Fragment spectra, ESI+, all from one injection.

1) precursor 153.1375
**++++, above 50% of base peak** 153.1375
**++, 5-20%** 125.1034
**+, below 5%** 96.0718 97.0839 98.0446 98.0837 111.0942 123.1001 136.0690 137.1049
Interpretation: Tentative composition C9H17N2+. Eluted at 10.0 min.

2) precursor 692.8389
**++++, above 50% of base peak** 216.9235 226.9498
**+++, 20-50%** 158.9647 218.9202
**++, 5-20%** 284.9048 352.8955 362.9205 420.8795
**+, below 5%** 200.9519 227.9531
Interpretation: Reads as inorganic or metal-containing ion. Eluted at 10.1 min.

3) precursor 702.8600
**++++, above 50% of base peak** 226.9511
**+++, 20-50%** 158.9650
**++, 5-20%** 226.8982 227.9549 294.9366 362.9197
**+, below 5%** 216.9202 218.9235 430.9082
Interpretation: Reads as salt cluster ion (C7H14O21P2Na9+). Eluted at 10.1 min.

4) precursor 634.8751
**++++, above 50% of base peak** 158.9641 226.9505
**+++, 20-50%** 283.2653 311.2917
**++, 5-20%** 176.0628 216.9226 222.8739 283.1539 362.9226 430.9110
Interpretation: Reads as inorganic or metal-containing ion. Eluted at 9.8 min.

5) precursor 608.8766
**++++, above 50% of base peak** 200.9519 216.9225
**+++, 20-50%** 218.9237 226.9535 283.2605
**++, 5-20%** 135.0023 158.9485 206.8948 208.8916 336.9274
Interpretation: Reads as inorganic or metal-containing ion. A better scan would help confirm this. Eluted at 9.7 min.

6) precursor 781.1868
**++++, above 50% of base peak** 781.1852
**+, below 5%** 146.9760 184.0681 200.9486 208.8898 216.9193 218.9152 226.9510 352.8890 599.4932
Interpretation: Reads as siloxane background ion. A better scan would help confirm this. Eluted at 9.0 min.

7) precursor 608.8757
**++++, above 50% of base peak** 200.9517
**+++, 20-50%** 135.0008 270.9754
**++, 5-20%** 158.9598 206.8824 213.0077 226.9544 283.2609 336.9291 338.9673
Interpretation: Reads as inorganic or metal-containing ion. Eluted at 10.3 min.

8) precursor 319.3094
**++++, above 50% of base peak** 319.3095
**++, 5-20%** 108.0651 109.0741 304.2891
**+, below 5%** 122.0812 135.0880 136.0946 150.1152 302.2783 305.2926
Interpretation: Tentative composition C21H39N2+. Eluted at 8.8 min.
Fragment ions: 319.3095: C21H39N2+ precursor | 109.0741: C6H9N2+

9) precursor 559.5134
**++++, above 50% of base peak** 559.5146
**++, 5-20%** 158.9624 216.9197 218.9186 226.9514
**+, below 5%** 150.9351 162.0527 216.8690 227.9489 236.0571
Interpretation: Reads as inorganic or metal-containing ion. Eluted at 9.8 min.

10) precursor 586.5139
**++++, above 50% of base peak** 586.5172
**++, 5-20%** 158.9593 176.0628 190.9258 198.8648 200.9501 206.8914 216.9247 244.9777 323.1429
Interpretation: Tentative composition C38H68NO3+. A better scan would help confirm this. Eluted at 9.5 min.

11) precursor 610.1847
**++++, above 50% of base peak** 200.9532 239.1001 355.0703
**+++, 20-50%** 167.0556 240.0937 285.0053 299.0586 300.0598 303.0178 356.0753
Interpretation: Reads as siloxane background ion. A better scan would help confirm this. Eluted at 9.8 min.

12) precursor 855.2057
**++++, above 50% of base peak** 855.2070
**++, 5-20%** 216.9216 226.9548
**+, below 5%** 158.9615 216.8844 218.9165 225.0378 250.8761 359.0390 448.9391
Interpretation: Tentative composition C42H40NaO18+. A better scan would help confirm this. Eluted at 9.4 min.

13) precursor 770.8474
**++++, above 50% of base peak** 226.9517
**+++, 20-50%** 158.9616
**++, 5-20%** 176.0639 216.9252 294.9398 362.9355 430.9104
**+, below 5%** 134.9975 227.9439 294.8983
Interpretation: Reads as salt cluster ion (C11H7O18F6Na10+). Eluted at 9.9 min.

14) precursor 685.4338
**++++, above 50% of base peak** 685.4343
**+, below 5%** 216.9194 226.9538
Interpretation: Ion formula C42H63NaO4P+; adduct and structure open. Another ion of the same compound would help confirm this. Eluted at 9.9 min.

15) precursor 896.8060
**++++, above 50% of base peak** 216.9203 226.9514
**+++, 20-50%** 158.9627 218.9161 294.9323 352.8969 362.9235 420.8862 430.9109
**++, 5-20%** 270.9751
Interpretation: Reads as salt cluster ion (C11H13N2O26Na10K2+). Eluted at 10.1 min.

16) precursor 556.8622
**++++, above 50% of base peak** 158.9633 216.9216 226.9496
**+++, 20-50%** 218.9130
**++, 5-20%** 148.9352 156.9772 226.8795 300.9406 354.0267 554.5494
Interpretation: Reads as inorganic or metal-containing ion. Eluted at 10.0 min.

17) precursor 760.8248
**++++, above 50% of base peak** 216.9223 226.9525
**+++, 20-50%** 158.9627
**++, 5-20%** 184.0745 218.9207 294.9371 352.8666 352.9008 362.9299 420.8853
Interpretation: Reads as salt cluster ion (C10H10O20ClNa12+). Eluted at 9.6 min.

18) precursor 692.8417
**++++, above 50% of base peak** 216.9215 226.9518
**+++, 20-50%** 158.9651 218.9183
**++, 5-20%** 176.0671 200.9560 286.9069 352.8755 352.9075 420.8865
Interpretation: Reads as inorganic or metal-containing ion. Eluted at 9.6 min.

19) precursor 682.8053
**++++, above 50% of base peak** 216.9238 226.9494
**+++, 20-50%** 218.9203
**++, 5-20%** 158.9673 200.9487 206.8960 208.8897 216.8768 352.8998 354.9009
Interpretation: Reads as inorganic or metal-containing ion. Eluted at 9.4 min.

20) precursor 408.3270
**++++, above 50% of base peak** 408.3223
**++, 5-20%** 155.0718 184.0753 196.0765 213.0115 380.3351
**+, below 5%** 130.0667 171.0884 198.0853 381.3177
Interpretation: Tentative composition C21H47NO4P+. A better scan would help confirm this. Eluted at 8.8 min.

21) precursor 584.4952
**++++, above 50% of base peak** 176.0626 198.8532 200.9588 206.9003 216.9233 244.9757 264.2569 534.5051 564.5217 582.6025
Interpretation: Tentative composition C36H67NNaO3+. A better scan would help confirm this. Eluted at 9.1 min.

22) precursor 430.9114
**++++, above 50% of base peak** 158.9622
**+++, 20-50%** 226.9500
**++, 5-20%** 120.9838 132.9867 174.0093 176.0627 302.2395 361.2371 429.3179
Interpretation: Reads as inorganic or metal-containing ion. Eluted at 9.8 min.

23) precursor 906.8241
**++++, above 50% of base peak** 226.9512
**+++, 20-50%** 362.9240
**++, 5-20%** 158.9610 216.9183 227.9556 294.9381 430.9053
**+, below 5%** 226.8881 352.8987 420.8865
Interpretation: Reads as salt cluster ion (C13H13O26Na14+). Eluted at 10.2 min.

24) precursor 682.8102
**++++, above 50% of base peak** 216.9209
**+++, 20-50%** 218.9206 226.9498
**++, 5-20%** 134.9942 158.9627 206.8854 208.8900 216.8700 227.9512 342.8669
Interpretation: Reads as inorganic or metal-containing ion. Eluted at 9.8 min.

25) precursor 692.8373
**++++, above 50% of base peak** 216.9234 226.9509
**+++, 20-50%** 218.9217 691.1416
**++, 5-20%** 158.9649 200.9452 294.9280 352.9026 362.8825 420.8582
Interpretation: Reads as inorganic or metal-containing ion. A better scan would help confirm this. Eluted at 9.2 min.

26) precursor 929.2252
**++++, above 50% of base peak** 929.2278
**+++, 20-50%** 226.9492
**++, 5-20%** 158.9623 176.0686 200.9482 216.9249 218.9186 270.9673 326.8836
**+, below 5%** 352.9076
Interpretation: Reads as siloxane background ion. A better scan would help confirm this. Eluted at 9.8 min.

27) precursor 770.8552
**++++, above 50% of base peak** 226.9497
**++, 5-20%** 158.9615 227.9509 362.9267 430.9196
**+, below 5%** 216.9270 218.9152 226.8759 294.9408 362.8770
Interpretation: Reads as salt cluster ion (C11H7O18F6Na10+). Eluted at 10.1 min.

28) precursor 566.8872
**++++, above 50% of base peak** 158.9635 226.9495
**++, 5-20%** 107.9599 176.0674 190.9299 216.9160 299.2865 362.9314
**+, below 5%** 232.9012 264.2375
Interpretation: Reads as inorganic or metal-containing ion. Eluted at 9.7 min.

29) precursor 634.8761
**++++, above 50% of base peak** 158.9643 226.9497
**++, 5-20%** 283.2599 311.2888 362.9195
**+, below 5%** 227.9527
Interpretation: Reads as inorganic or metal-containing ion. Eluted at 10.2 min.

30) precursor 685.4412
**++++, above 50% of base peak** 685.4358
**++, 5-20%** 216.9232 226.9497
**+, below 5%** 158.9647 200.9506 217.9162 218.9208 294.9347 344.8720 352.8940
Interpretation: Tentative composition C42H63NaO4P+. Another ion of the same compound would help confirm this. Eluted at 9.9 min.

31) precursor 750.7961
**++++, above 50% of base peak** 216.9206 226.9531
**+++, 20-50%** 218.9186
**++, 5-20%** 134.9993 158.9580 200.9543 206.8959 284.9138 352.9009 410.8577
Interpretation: Reads as salt cluster ion (C9H9O18Cl2Na12+). Eluted at 9.6 min.

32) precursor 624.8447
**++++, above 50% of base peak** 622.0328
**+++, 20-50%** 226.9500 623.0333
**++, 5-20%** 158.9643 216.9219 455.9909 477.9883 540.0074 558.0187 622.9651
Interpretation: Reads as inorganic or metal-containing ion. A better scan would help confirm this. Eluted at 9.4 min.

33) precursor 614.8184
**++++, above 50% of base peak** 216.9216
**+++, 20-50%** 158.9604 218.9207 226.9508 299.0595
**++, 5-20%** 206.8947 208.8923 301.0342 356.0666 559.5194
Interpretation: Reads as inorganic or metal-containing ion. A better scan would help confirm this. Eluted at 9.8 min.

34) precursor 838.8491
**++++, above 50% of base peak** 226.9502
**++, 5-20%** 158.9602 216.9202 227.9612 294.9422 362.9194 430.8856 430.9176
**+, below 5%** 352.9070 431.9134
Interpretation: Reads as salt cluster ion (C12H8O20F6Na11+). Eluted at 10.0 min.

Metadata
Source given for the study: animalia
Instrument: maXis
Preparation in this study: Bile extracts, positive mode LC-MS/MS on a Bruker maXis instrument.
Material: bile
Method: positive mode LC-MS/MS, maXis
Dataset: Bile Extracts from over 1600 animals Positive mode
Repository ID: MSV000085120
